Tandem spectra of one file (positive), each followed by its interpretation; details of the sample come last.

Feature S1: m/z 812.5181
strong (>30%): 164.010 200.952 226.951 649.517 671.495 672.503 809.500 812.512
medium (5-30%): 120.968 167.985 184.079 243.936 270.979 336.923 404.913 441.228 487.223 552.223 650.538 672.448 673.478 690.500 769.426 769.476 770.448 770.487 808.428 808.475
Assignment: Ion formula probably C45H76NNaO8P+. RT 12.1 min.

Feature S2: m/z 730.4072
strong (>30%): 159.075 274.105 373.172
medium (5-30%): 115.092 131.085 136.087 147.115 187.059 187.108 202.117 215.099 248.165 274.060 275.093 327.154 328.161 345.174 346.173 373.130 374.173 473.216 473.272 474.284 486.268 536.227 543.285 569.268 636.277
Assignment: By mass alone: 136.087 C7H10N3+, 131.085 C10H11+. No confident formula. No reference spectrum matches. RT 3.9 min.

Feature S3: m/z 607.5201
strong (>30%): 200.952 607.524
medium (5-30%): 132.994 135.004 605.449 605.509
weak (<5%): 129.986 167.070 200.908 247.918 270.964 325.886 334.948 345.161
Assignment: Likely inorganic or metal-containing ion. (p = 0.65). RT 10.5 min.

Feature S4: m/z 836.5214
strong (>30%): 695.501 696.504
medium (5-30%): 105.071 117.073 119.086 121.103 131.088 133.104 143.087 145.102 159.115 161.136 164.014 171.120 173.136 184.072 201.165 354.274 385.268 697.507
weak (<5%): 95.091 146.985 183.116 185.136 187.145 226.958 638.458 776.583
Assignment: Composition C49H75NO8P+; not identified further. RT 8.4 min.

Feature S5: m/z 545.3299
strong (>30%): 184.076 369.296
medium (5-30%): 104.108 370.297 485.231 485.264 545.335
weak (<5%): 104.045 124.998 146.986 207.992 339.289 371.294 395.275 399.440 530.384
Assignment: Ion formula probably C25H51N2NaO7P+. Another ion of the same compound would help confirm this. (p = 0.60). RT 6.3 min.
Assigned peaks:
- 184.076 C12H10NO+
- 369.296 C20H42NaO4+ loss of C5H9N2O3P
- 370.297 C21H40NO4+ loss of C4H11NNaO3P
- 485.264 C23H43NaO7P+ loss of C2H8N2
- 545.335 precursor

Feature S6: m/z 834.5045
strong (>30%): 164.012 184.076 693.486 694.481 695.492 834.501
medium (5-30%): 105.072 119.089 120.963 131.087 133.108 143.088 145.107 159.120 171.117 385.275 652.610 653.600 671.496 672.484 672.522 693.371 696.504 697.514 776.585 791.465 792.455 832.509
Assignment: Ion formula probably C47H74NNaO8P+. Another ion of the same compound would help confirm this. (p = 0.82). RT 8.5 min.
Assigned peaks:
- 171.117 C13H15+
- 184.076 C12H10NO+
- 385.275 C25H37O3+
- 697.514 C45H70NaO4+ loss of C2H4NO4P
- 791.465 C45H69NaO8P+ loss of C2H5N
- 792.455 C44H68NNaO8P+ loss of C3H6
- 834.501 precursor

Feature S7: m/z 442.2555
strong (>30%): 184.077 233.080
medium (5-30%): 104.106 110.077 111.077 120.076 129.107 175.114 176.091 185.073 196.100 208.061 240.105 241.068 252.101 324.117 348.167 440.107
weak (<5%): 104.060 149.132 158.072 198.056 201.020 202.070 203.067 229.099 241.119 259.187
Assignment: Ion formula probably C19H41NO8P+. RT 3.6 min.

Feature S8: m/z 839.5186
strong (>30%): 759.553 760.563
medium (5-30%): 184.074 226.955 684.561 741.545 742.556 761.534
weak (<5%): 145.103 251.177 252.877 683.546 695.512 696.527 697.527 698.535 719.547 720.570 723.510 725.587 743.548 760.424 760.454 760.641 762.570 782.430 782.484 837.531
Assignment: Ion formula probably C47H77NaO9P+. (p = 0.63). RT 8.9 min.
Assigned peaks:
- 184.074 C9H12O4+•
- 741.545 C47H74NaO5+ loss of H3PO4
- 759.553 C47H76NaO6+ loss of HPO3
- 760.563 C47H77NaO6+•

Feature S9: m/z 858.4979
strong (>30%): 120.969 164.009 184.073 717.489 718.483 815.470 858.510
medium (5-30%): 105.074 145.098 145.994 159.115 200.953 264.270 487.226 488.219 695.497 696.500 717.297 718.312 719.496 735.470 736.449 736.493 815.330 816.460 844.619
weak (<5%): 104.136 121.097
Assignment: Probably PE 44:12, C49H74NO8P, as [M+Na]+. (p = 0.70). RT 8.4 min.
Assigned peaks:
- 120.969 C2H2O4P+
- 264.270 C18H34N+
- 735.470 C43H69NaO6P+ loss of C6H5NO2
- 816.460 C46H68NNaO8P+ loss of C3H6
- 858.510 precursor

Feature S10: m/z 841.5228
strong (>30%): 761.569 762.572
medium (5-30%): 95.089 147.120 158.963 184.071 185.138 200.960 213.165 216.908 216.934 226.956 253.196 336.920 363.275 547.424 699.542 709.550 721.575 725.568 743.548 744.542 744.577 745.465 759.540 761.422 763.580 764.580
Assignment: Losses from the precursor: SO3 to 761.569, H3PO4 to 743.548. No confident formula. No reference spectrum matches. RT 9.1 min.

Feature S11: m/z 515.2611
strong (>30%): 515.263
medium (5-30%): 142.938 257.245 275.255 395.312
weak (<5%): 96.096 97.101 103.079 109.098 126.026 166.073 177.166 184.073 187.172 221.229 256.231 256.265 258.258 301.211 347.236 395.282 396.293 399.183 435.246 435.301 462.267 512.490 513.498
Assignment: By mass alone: 97.101 C7H13+. No confident formula. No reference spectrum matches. RT 7.5 min.

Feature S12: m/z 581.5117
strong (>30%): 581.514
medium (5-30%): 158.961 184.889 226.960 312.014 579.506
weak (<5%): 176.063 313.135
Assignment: Likely inorganic or metal-containing ion. (p = 0.65). RT 10.1 min.

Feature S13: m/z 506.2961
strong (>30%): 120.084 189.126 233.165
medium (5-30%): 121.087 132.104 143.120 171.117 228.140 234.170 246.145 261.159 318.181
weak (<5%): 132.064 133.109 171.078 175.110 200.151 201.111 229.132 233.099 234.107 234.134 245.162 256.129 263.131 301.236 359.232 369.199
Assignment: Ion formula probably C25H40N5O6+. RT 3.9 min.

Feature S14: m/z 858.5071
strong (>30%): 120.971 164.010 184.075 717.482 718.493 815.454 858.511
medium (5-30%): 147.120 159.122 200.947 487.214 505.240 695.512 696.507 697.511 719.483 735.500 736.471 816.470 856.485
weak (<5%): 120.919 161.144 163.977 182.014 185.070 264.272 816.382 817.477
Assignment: Ion formula probably C49H74NNaO8P+. (p = 0.54). RT 8.4 min.
Assigned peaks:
- 184.075 C12H10NO+
- 815.454 C46H67NNaO8P+•
- 816.470 C47H70NaO8P+•
- 858.511 precursor

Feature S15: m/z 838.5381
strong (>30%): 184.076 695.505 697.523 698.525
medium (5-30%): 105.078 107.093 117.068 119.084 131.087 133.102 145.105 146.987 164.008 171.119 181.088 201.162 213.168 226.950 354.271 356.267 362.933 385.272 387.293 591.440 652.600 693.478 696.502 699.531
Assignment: Ion formula probably C49H77NO8P+. (p = 0.76). RT 8.6 min.
Assigned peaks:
- 133.102 C10H13+
- 184.076 C12H10NO+
- 698.525 C43H73NO4P+ loss of C6H4O4

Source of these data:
Source given for the study: animalia
Mass spectrometer: maXis
Preparation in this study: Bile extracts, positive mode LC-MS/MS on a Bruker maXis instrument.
Material: bile
Method: positive mode LC-MS/MS, maXis
Dataset: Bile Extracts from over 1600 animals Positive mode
